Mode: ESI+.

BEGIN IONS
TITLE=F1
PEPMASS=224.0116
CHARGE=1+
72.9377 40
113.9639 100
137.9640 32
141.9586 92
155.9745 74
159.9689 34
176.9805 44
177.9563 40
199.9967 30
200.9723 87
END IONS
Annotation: Likely inorganic or metal-containing ion. RT = 6.3 min

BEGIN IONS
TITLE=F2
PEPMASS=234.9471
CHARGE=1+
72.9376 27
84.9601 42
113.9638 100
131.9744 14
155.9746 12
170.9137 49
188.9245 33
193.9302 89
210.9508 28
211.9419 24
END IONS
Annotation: Likely inorganic or metal-containing ion. RT = 6.3 min

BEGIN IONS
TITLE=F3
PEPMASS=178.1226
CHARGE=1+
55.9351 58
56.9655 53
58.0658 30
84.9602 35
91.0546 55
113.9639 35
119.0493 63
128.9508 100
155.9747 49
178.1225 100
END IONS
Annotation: Best ion formula, uncertain: C11H16NO+. A better scan would help confirm this. Some main peaks are unassigned, so the spectrum may be mixed. RT = 6.3 min

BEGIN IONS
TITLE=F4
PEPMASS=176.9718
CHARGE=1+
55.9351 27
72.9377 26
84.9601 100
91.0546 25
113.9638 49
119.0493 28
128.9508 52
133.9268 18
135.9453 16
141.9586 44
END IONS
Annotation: Likely inorganic or metal-containing ion. RT = 6.3 min

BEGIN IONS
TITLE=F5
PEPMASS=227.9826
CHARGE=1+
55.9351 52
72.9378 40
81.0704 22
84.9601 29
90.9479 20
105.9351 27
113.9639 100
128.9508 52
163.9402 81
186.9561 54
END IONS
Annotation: Likely inorganic or metal-containing ion. RT = 6.3 min

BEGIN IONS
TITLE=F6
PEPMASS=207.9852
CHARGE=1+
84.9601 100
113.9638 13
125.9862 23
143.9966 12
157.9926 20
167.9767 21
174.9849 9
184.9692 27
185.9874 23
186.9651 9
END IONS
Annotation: Likely inorganic or metal-containing ion. RT = 6.3 min

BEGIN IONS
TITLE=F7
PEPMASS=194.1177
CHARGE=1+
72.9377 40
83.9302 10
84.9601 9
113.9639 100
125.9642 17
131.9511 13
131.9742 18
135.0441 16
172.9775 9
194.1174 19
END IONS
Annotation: Best ion formula, uncertain: C11H16NO2+. Some main peaks are unassigned, so the spectrum may be mixed. RT = 6.3 min

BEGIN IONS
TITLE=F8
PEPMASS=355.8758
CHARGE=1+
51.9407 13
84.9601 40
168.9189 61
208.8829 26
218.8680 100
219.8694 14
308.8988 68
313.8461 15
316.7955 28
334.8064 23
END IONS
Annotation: Likely inorganic or metal-containing ion. RT = 6.4 min

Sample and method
Sample origin: Mus musculus
Instrument: Q Exactive
Method: C8 column, positive mode, Q Exactive
Material: heart slices
Dataset: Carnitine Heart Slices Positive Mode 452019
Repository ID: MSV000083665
